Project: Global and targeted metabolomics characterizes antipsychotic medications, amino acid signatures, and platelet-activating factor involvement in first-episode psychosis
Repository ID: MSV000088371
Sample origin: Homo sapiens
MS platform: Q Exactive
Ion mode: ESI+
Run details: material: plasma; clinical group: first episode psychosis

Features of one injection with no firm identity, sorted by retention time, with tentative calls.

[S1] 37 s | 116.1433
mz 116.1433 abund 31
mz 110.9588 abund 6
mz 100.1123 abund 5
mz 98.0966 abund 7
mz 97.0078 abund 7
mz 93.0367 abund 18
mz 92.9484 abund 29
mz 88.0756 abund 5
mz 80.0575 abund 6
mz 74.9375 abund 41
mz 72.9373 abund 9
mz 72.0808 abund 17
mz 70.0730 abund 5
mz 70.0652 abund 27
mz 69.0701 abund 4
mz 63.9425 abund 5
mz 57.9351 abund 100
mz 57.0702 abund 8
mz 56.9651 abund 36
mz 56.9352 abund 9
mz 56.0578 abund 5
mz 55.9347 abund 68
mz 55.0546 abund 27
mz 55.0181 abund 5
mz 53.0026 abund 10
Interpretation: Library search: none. No formula scored well. Low-mass fragments fit 100.1123 C6H14N+, 72.0808 C4H10N+, 57.0702 C4H9+.

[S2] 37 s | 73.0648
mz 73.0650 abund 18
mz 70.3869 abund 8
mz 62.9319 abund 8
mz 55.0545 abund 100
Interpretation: The ion is C4H9O+. Estimated probability 1.00.
Fragment ions: 55.0545 = C4H7+ (loss of H2O); 73.0650 = precursor
Candidates for C4H8O [M+H]+, with the chance of each: 2-methylpropanal, CC(C)C=O, p=0.06; Butanone, CCC(C)=O, p=0.06; Butanal, CCCC=O, p=0.03; none of these, p=0.85

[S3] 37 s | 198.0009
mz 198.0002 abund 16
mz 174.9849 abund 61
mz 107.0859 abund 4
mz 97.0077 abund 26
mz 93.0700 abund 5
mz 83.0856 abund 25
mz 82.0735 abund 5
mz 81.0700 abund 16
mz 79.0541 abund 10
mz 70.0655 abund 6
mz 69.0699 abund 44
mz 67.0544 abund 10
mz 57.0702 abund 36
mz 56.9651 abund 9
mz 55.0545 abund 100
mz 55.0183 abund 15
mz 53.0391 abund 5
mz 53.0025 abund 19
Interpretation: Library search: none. No formula scored well.

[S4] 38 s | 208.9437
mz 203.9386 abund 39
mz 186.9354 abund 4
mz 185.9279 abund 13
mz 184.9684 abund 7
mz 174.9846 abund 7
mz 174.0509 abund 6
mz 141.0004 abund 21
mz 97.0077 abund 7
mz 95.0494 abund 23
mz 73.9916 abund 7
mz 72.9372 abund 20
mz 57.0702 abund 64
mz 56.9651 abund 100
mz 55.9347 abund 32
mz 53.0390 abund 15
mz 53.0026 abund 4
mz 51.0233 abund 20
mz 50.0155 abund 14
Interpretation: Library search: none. No formula scored well.

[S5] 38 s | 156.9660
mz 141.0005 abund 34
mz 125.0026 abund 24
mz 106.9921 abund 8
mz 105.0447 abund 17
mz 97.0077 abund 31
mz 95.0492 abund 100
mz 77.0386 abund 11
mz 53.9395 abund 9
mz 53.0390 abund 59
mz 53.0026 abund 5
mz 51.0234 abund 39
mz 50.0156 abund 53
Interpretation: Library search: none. No formula scored well.

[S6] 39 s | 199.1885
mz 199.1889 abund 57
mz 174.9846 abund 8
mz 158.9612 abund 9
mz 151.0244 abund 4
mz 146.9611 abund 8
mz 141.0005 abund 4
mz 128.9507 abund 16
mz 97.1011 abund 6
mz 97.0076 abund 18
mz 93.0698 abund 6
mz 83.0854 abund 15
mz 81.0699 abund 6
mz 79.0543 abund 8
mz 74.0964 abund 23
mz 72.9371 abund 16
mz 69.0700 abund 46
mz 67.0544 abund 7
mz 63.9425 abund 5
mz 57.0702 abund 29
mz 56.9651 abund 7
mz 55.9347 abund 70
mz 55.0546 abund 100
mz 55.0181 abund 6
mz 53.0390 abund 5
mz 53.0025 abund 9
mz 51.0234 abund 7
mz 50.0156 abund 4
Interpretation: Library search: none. No formula scored well. Low-mass fragments fit 74.0964 C4H12N+.

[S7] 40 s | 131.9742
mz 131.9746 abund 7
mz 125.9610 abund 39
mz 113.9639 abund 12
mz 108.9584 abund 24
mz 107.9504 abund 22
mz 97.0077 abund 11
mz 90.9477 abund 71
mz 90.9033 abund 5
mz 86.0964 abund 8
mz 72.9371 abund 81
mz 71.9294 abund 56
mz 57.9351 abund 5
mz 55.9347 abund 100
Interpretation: Reads as inorganic or metal-containing ion. Estimated probability 0.80.

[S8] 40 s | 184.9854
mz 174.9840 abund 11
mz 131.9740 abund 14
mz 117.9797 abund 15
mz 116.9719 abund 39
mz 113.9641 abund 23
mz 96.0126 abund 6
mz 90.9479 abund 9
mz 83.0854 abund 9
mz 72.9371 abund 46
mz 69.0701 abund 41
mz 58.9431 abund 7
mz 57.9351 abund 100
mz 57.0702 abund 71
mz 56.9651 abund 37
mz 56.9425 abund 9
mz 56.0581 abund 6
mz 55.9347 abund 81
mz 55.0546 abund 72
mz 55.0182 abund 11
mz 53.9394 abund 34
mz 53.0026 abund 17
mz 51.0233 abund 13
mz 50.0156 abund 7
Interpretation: Reads as inorganic or metal-containing ion. Estimated probability 0.80.
